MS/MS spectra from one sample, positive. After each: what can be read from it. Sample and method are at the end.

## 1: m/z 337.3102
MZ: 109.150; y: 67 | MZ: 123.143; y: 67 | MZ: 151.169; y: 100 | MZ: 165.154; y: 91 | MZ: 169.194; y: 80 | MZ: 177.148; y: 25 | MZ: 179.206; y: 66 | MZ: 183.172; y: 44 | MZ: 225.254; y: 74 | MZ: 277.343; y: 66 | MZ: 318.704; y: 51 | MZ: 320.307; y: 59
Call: The ion is C22H41O2+. This scan alone may not settle the call. Some main peaks are unassigned, so the spectrum may be mixed. Elutes at 1728 s.

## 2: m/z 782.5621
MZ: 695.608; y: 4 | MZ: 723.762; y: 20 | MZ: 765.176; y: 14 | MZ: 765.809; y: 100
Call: Tentative composition C44H81NO8P+. This scan alone may not settle the call. Some main peaks are unassigned, so the spectrum may be mixed. Elutes at 1730 s.

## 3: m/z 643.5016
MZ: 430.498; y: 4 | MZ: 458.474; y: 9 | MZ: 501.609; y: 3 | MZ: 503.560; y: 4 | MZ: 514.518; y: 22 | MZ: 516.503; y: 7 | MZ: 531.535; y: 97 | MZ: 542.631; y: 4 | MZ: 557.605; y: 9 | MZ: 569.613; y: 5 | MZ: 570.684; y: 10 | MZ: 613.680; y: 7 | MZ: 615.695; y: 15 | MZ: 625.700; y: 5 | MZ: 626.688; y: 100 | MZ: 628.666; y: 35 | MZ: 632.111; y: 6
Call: Likely inorganic or metal-containing ion. This scan alone may not settle the call. Elutes at 1726 s.

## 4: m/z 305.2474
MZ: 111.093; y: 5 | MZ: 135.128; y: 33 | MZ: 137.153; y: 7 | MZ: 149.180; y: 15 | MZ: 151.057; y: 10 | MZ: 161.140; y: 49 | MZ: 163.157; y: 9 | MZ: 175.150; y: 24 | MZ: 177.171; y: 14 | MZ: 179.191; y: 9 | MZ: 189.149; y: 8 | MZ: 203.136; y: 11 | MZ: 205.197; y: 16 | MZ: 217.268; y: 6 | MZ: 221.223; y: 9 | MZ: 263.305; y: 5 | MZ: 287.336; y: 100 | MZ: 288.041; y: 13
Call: The ion is C20H33O2+. This scan alone may not settle the call. Some main peaks are unassigned, so the spectrum may be mixed. Elutes at 1724 s.

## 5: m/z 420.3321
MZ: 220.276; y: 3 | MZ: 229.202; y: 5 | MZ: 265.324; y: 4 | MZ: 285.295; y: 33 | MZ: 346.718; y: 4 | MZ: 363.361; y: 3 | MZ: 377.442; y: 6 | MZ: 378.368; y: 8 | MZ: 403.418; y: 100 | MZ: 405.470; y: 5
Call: Tentative composition C22H46NO6+. This scan alone may not settle the call. Elutes at 1722 s.

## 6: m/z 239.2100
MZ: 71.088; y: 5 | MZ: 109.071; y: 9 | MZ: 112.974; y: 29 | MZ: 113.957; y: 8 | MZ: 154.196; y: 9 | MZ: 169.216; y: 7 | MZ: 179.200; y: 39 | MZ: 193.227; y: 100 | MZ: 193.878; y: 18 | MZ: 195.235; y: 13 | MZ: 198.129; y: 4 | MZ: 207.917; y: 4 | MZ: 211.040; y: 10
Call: The ion is C14H27N2O+. This scan alone may not settle the call. Some main peaks are unassigned, so the spectrum may be mixed. Elutes at 1753 s.

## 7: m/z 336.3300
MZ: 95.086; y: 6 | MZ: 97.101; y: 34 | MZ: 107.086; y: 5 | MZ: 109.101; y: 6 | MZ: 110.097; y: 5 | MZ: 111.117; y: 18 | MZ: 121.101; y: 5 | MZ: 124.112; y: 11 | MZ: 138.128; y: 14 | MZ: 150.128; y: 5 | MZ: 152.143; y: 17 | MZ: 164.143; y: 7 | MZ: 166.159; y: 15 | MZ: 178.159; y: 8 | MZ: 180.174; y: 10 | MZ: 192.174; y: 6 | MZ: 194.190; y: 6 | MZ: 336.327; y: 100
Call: By mass alone: 124.112 C8H14N+, 121.101 C9H13+, 111.117 C8H15+, 110.097 C7H12N+, 109.101 C8H13+, 107.086 C8H11+, 97.101 C7H13+, 95.086 C7H11+. Elutes at 1740 s.

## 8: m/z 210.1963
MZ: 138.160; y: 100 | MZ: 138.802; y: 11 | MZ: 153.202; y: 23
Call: The ion is C12H24N3+. This scan alone may not settle the call. Some main peaks are unassigned, so the spectrum may be mixed. Elutes at 1732 s.

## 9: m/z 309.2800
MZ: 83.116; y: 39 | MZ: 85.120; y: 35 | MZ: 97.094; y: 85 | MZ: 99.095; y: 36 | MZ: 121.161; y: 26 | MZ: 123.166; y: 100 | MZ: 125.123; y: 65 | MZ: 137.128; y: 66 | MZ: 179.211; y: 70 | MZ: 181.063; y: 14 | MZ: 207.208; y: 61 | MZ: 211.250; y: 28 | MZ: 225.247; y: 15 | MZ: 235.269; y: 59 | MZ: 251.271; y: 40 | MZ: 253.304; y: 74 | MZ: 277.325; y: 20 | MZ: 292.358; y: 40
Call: The ion is C20H37O2+. This scan alone may not settle the call. Some main peaks are unassigned, so the spectrum may be mixed. Elutes at 1714 s.

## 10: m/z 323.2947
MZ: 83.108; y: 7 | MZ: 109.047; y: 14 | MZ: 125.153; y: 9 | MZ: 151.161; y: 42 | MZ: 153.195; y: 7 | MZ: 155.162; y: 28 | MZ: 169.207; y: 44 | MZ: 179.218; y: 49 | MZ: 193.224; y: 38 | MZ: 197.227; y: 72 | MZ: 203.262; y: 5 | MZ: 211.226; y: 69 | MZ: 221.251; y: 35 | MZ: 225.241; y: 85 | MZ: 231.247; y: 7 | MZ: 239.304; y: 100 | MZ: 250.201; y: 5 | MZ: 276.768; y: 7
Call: The ion is C21H39O2+. This scan alone may not settle the call. Some main peaks are unassigned, so the spectrum may be mixed. Elutes at 1749 s.

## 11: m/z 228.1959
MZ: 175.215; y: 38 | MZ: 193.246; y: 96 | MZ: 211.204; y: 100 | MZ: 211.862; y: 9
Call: Tentative composition C13H26NO2+. Some main peaks are unassigned, so the spectrum may be mixed. Elutes at 1752 s.

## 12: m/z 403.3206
MZ: 95.086; y: 19; label: C7H11+ | MZ: 97.101; y: 14; label: C7H13+ | MZ: 109.101; y: 28; label: C8H13+ | MZ: 123.117; y: 21; label: C9H15+ | MZ: 135.081; y: 14; label: C9H11O+ | MZ: 137.132; y: 20; label: C10H17+ | MZ: 149.060; y: 32; label: C9H9O2+ | MZ: 189.127; y: 51; label: C13H17O+ | MZ: 191.106; y: 23; label: C12H15O2+ | MZ: 217.122; y: 59; label: C14H17O2+ | MZ: 230.211; y: 22 | MZ: 244.227; y: 18 | MZ: 258.243; y: 13 | MZ: 300.325; y: 14 | MZ: 347.143; y: 18 | MZ: 384.385; y: 18 | MZ: 385.311; y: 34; label: C26H41O2+ loss of H2O | MZ: 403.324; y: 100; label: precursor
Call: Tentative composition C26H43O3+. Elutes at 1744 s.

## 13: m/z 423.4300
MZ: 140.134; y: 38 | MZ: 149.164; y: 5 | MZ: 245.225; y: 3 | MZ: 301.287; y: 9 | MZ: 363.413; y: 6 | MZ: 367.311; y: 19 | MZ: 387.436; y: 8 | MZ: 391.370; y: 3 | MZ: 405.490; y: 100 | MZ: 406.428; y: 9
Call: Tentative composition C27H55N2O+. This scan alone may not settle the call. Some main peaks are unassigned, so the spectrum may be mixed. Elutes at 1744 s.

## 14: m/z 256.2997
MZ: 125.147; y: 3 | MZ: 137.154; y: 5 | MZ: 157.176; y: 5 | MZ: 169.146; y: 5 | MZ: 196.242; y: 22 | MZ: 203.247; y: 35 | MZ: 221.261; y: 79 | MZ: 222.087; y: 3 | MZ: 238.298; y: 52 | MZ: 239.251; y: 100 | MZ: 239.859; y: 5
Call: Tentative composition C17H38N+. Some main peaks are unassigned, so the spectrum may be mixed. Elutes at 1735 s.

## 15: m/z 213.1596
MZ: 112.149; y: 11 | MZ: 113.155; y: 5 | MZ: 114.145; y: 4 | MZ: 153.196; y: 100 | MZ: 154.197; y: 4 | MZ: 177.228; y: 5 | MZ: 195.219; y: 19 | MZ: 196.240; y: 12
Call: Tentative composition C11H21N2O2+. Some main peaks are unassigned, so the spectrum may be mixed. Elutes at 1741 s.

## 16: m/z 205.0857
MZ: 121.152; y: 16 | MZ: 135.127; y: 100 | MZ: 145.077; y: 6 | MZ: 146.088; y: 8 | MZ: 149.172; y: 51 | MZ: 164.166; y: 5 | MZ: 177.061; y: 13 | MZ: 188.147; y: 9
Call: Tentative composition C12H13O3+. This scan alone may not settle the call. Some main peaks are unassigned, so the spectrum may be mixed. Elutes at 1735 s.

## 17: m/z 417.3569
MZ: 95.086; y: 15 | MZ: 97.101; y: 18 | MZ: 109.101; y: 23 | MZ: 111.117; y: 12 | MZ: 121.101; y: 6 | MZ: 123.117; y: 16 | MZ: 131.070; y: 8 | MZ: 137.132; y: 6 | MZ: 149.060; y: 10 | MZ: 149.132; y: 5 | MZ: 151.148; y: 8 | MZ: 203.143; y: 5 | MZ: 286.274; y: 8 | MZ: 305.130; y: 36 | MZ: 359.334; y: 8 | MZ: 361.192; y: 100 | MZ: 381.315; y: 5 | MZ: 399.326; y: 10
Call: Tentative composition C24H49O5+. Elutes at 1710 s.

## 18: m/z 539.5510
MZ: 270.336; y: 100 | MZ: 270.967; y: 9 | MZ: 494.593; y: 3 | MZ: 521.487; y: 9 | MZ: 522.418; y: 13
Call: Tentative composition C34H71N2O2+. This scan alone may not settle the call. Some main peaks are unassigned, so the spectrum may be mixed. Elutes at 1743 s.

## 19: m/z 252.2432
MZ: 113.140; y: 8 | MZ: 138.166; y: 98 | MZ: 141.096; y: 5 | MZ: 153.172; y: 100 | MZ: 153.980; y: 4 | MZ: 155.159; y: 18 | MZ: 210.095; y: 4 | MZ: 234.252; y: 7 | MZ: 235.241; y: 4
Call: The ion is C15H30N3+. This scan alone may not settle the call. Some main peaks are unassigned, so the spectrum may be mixed. Elutes at 1718 s.

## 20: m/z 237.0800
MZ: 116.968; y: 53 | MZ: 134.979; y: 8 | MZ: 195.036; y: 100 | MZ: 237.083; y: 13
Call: Likely calcium adduct ion: CaC8H21O3S+. Elutes at 1726 s.

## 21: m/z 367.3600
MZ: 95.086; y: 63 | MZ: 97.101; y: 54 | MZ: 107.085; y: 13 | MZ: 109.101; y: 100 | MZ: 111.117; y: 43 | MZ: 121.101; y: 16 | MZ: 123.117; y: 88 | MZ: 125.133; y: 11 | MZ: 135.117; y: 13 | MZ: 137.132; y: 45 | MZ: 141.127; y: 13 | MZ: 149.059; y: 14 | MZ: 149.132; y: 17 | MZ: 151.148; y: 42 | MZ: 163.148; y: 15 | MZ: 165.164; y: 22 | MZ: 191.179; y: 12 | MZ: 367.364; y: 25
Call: By mass alone: 165.164 C12H21+, 163.148 C12H19+, 151.148 C11H19+, 149.132 C11H17+, 137.132 C10H17+, 135.117 C10H15+, 125.133 C9H17+, 123.117 C9H15+, 121.101 C9H13+, 111.117 C8H15+, 109.101 C8H13+, 107.085 C8H11+, 97.101 C7H13+, 95.086 C7H11+. Elutes at 1718 s.

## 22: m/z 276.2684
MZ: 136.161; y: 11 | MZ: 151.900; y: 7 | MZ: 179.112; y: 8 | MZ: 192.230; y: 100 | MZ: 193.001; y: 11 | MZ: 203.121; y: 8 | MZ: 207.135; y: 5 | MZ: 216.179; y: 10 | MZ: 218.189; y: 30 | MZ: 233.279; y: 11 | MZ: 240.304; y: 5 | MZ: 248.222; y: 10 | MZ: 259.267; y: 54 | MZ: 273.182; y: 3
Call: Tentative composition C19H34N+. This scan alone may not settle the call. Some main peaks are unassigned, so the spectrum may be mixed. Elutes at 1706 s.

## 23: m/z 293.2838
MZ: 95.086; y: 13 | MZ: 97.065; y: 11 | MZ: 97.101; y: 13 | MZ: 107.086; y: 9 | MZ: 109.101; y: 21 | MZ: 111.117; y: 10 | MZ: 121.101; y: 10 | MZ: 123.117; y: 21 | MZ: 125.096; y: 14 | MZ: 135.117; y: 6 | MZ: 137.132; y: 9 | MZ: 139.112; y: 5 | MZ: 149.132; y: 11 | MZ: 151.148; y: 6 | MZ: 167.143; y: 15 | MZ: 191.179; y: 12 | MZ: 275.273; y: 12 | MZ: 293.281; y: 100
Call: Precursor loses H2O to 275.273. By mass alone: 151.148 C11H19+, 149.132 C11H17+, 137.132 C10H17+, 135.117 C10H15+, 123.117 C9H15+, 121.101 C9H13+, 111.117 C8H15+, 109.101 C8H13+, 107.086 C8H11+, 97.101 C7H13+, 95.086 C7H11+. Elutes at 1732 s.

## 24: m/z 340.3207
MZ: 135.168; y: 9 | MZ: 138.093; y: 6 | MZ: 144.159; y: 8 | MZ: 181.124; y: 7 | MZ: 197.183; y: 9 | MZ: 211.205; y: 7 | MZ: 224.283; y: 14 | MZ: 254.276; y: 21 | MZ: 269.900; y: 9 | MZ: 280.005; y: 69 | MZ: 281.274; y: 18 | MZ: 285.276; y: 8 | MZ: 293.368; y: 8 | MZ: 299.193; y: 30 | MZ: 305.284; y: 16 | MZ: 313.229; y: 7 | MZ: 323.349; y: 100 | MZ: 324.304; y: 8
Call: Tentative composition C21H42NO2+. Some main peaks are unassigned, so the spectrum may be mixed. Elutes at 1734 s.

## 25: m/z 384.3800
MZ: 95.086; y: 1; label: C7H11+ | MZ: 97.101; y: 2; label: C7H13+ | MZ: 103.075; y: 10; label: C5H11O2+ | MZ: 109.101; y: 3; label: C8H13+ | MZ: 111.117; y: 2; label: C8H15+ | MZ: 123.116; y: 2; label: C9H15+ | MZ: 125.132; y: 1; label: C9H17+ | MZ: 151.148; y: 1; label: C11H19+ | MZ: 163.133; y: 1 | MZ: 324.326; y: 2; label: C21H42NO+ loss of C3H8O | MZ: 328.212; y: 3 | MZ: 340.357; y: 9; label: C22H46NO+ loss of C2H4O | MZ: 342.241; y: 1 | MZ: 355.376; y: 7 | MZ: 356.225; y: 1 | MZ: 356.380; y: 3 | MZ: 366.340; y: 8 | MZ: 384.383; y: 100; label: precursor
Call: Tentative composition C24H50NO2+. This scan alone may not settle the call. Elutes at 1727 s.

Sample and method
Sample origin: Homo sapiens
Mass spectrometer: LTQ Orbitrap Velos
Material: primary human airway epithelial cells
Treatment: icMERS-CoV infection
Method: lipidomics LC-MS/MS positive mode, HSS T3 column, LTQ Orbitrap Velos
Time: 48 h
Title: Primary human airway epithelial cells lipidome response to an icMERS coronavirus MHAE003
